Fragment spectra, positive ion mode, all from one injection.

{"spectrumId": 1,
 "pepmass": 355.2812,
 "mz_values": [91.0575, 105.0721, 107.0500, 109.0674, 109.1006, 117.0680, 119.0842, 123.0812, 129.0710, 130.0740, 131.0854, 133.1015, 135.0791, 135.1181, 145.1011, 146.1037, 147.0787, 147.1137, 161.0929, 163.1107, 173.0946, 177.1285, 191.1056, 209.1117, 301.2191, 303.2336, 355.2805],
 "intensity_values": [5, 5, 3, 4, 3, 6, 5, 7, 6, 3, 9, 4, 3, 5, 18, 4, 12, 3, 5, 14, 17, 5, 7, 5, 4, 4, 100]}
Fragments with one fitting formula: 145.1011 C11H13+, 133.1015 C10H13+, 131.0854 C10H11+, 123.0812 C8H11O+, 109.1006 C8H13+, 107.0500 C7H7O+. tR 7.2 min.

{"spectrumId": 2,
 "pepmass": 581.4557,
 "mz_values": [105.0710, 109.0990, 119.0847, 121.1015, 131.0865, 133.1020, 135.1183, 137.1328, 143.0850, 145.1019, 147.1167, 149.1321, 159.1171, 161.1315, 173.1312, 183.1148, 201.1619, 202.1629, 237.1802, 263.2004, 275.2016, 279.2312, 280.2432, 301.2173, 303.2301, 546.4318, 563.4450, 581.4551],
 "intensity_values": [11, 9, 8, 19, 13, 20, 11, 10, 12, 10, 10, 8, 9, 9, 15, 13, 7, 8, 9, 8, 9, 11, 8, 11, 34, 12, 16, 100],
 "ann": ["", "", "C9H11+", "C9H13+", "C10H11+", "C10H13+", "", "C10H17+", "C11H11+", "C11H13+", "C11H15+", "C11H17+", "C12H15+", "C12H17+", "C13H17+", "", "", "", "", "C17H27O2+", "C18H27O2+", "C18H31O2+", "", "C20H29O2+", "C20H31O2+", "", "C38H59O3+ loss of H2O", "precursor"]}
Tentative composition C38H61O4+. Estimated probability 0.52. tR 7.4 min.

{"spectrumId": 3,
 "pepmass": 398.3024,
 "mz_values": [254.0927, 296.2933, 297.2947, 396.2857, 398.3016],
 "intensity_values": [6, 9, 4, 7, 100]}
Tentative composition C24H41NNaO2+. tR 7.4 min.

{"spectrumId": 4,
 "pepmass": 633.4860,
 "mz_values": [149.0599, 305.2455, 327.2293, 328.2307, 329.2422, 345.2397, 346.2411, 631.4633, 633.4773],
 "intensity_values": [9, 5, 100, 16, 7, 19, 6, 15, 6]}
Candidate ion formulas, none certain: C37H65N2O6+ (88% of fragment height). tR 8.1 min.

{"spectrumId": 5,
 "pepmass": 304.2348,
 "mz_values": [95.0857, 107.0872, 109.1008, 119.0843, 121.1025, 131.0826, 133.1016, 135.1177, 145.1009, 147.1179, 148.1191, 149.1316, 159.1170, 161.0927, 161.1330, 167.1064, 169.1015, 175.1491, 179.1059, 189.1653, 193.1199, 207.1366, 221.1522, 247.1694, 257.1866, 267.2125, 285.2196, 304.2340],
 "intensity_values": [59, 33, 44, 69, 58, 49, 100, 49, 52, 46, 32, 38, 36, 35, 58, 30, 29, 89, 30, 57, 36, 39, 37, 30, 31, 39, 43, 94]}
Tentative composition C20H31O2+. The selected precursor is its M+1 isotope peak. Estimated probability 0.90. tR 7.8 min.

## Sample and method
Source: Cyanobacteria
MS platform: maXis
Study: Cyanobacteria Plate 32 33 34
MassIVE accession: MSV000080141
